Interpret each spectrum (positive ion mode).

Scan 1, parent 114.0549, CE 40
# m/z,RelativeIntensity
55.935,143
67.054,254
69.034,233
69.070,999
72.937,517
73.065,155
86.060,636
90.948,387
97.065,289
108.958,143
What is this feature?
Ion C5H8NO2+, likely [M+H]+ of C5H7NO2; structure open. Some main peaks are unassigned, so the spectrum may be mixed. The spectrum may be mixed. RT 0.4 min.

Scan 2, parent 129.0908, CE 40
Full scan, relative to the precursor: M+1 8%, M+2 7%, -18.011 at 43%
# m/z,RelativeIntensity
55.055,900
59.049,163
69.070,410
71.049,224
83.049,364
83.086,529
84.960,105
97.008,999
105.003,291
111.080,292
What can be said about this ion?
Ion C7H13O2+, likely [M+H]+ of C7H12O2; structure open. Estimated probability 0.87. RT 0.5 min.
Peaks:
  m/z 55.055 C4H7+ (loss of C3H6O2)
  m/z 59.049 C3H7O+ (loss of C4H6O)
  m/z 69.070 C5H9+ (loss of C2H4O2)
  m/z 71.049 C4H7O+ (loss of C3H6O)
  m/z 83.049 C5H7O+ (loss of C2H6O)
  m/z 83.086 C6H11+ (loss of CH2O2)
  m/z 111.080 C7H11O+ (loss of H2O)

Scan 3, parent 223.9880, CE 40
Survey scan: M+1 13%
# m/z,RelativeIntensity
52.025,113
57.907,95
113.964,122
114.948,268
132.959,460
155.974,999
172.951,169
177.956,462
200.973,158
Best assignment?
Likely inorganic or metal-containing ion. Estimated probability 0.80. RT 0.4 min.

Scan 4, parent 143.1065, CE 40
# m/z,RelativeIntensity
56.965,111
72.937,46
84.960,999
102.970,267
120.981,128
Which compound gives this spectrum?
Ion formula probably C8H15O2+. Some main peaks are unassigned, so the spectrum may be mixed. The spectrum may be mixed. RT 0.3 min.

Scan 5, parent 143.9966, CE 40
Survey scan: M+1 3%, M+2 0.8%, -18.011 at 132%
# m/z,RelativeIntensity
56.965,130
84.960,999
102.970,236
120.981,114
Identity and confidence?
Likely calcium adduct ion: CaC4H5N2Na+. Estimated probability 0.80. RT 0.4 min.

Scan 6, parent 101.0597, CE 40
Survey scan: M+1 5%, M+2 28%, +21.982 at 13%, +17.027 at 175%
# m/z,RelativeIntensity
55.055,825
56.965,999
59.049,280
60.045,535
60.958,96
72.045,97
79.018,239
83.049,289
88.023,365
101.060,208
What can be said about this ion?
Ion C5H9O2+, likely [M+H]+ of C5H8O2; structure open. Some main peaks are unassigned, so the spectrum may be mixed. RT 0.5 min.

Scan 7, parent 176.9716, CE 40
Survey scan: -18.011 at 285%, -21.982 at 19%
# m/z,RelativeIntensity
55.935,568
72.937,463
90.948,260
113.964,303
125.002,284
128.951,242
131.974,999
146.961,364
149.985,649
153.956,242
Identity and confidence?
Likely inorganic or metal-containing ion. Estimated probability 0.80. RT 0.4 min.

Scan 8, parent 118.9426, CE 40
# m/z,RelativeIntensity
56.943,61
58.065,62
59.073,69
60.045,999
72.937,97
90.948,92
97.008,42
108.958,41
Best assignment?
No confident formula. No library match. The spectrum may be mixed. RT 0.5 min.

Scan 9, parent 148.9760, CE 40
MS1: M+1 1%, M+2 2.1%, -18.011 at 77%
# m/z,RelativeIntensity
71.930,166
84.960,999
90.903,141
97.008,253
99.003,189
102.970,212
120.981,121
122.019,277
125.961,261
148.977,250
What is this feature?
Likely inorganic or metal-containing ion. Estimated probability 0.80. RT 0.5 min.

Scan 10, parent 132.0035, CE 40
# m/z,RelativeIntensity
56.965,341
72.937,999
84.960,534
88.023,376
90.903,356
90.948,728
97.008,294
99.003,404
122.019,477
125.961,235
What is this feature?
Likely inorganic or metal-containing ion. Estimated probability 0.80. The spectrum may be mixed. RT 0.4 min.

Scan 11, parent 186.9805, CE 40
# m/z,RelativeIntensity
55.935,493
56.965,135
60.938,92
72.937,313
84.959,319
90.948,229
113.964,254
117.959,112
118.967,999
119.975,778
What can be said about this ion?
Likely inorganic or metal-containing ion. Estimated probability 0.80. The spectrum may be mixed. RT 0.4 min.

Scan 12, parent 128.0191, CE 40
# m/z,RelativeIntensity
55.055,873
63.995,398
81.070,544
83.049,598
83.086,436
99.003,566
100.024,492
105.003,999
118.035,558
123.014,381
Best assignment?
Likely magnesium adduct ion: MgC3H6NO3+. This scan alone may not settle the call. Estimated probability 0.69. The spectrum may be mixed. RT 0.3 min.

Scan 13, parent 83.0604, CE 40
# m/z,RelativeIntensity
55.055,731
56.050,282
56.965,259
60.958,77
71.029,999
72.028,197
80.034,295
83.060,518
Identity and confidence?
Ion C4H7N2+, likely [M+H]+ of C4H6N2; structure open. The spectrum may be mixed. RT 0.5 min.

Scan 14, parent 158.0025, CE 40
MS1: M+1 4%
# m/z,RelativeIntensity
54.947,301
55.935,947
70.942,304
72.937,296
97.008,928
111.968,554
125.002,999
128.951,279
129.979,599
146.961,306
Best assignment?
Likely inorganic or metal-containing ion. Estimated probability 0.80. RT 0.5 min.

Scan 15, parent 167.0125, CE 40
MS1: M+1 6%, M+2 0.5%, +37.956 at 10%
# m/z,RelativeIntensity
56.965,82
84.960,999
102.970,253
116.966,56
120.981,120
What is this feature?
Likely calcium adduct ion: CaC5H7N2O2+. Estimated probability 0.75. RT 0.4 min.

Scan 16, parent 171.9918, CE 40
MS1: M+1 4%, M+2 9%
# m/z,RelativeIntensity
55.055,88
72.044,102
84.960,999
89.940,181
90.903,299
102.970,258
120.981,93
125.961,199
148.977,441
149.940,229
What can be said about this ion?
Likely inorganic or metal-containing ion. Estimated probability 0.80. RT 0.4 min.

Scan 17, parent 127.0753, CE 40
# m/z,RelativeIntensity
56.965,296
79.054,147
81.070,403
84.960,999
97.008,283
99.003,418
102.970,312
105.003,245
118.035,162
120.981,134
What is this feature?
Ion C7H11O2+, likely [M+H]+ of C7H10O2; structure open. Some main peaks are unassigned, so the spectrum may be mixed. The spectrum may be mixed. RT 0.3 min.

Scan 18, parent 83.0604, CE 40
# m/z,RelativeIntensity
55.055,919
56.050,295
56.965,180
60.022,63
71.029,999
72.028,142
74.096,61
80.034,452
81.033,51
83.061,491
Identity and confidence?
Ion C4H7N2+, likely [M+H]+ of C4H6N2; structure open. The spectrum may be mixed. RT 0.3 min.

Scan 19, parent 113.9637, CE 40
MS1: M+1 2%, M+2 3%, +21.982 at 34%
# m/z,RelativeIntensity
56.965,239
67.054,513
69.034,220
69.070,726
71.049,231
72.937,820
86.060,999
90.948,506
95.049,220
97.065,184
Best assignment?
Likely iron adduct ion: FeC2H4NO+. Estimated probability 0.97. RT 0.4 min.

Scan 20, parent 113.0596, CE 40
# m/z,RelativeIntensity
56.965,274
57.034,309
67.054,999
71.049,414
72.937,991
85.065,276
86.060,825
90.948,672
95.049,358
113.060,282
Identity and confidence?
Ion C6H9O2+, likely [M+H]+ of C6H8O2; structure open. Some main peaks are unassigned, so the spectrum may be mixed. The spectrum may be mixed. RT 0.5 min.

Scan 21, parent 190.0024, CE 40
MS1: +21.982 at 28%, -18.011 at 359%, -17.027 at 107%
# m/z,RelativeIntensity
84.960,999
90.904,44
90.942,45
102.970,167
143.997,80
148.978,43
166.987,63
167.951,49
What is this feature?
Likely inorganic or metal-containing ion. Estimated probability 0.80. RT 0.4 min.

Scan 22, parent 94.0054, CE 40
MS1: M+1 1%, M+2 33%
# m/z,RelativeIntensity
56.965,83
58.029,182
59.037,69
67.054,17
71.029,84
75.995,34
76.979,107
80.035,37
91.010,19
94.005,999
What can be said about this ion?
[M+H]+ of C2H4ClNO, probably Chloroacetamide, NC(=O)CCl. Estimated probability 0.77. RT 0.3 min.
Chance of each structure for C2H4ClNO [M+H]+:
  0.77 Chloroacetamide, NC(=O)CCl
  0.23 other
Peaks:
  m/z 58.029 C2H4NO+ (loss of HCl)
  m/z 75.995 C2H3ClN+ (loss of H2O)
  m/z 76.979 C2H2ClO+ (loss of NH3)
  m/z 94.005 precursor

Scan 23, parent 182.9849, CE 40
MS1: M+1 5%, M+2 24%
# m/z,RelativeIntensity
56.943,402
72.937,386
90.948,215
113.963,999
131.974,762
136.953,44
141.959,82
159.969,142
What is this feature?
Likely inorganic or metal-containing ion. Estimated probability 0.80. RT 0.4 min.

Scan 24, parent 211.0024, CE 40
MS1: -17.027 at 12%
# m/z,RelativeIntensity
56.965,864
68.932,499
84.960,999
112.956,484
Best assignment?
Likely inorganic or metal-containing ion. Estimated probability 0.65. RT 0.4 min.

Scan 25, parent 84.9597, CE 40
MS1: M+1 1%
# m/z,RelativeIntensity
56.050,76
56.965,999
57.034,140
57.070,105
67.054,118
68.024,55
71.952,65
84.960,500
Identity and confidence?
Neutral losses: CO to 56.965. No confident formula. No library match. RT 0.4 min.

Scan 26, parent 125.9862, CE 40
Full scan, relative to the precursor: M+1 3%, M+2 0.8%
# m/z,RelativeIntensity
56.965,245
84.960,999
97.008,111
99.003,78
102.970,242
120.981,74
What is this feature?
Likely inorganic or metal-containing ion. Estimated probability 0.80. RT 0.4 min.

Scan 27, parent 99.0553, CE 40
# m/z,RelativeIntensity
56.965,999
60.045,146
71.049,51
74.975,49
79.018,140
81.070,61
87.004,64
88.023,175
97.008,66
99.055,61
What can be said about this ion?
No confident formula. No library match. The spectrum may be mixed. RT 0.3 min.

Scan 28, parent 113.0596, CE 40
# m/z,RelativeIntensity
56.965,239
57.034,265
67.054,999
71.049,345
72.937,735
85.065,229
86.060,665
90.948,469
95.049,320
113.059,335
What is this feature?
Ion C6H9O2+, likely [M+H]+ of C6H8O2; structure open. The spectrum may be mixed. RT 0.3 min.

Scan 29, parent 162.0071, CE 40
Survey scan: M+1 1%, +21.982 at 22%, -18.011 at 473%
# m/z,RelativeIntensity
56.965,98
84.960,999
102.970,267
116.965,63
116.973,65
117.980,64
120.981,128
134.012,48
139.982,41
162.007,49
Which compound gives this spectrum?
Likely metal adduct ion. Estimated probability 0.64. RT 0.5 min.

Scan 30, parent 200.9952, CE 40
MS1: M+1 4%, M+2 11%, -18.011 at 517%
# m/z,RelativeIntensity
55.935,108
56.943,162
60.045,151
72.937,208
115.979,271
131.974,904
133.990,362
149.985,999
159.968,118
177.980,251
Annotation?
Likely inorganic or metal-containing ion. Estimated probability 0.80. RT 0.4 min.

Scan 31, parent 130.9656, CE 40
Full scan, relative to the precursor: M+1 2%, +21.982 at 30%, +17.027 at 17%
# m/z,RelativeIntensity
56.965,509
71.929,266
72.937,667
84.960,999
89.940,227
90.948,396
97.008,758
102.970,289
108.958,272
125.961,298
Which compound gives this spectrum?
Likely inorganic or metal-containing ion. Estimated probability 0.80. RT 0.4 min.

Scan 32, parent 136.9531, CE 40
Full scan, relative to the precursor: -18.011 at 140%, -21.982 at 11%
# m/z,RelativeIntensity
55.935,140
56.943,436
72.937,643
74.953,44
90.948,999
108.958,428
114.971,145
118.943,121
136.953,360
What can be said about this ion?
Likely inorganic or metal-containing ion. Estimated probability 0.80. RT 0.3 min.

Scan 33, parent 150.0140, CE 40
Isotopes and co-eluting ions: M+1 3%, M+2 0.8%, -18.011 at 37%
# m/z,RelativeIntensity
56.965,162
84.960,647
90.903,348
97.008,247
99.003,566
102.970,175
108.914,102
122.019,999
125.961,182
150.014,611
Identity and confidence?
Likely inorganic or metal-containing ion. Estimated probability 0.80. RT 0.5 min.

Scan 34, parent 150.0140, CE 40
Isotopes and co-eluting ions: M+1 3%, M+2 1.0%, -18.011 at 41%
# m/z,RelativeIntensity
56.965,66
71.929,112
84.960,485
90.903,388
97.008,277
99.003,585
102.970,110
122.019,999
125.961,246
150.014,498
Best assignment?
Likely inorganic or metal-containing ion. Estimated probability 0.80. RT 0.3 min.

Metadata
Organism: Canis lupus familiaris
Acquired on: Thermo Q Exactive Orbitrap
Sample: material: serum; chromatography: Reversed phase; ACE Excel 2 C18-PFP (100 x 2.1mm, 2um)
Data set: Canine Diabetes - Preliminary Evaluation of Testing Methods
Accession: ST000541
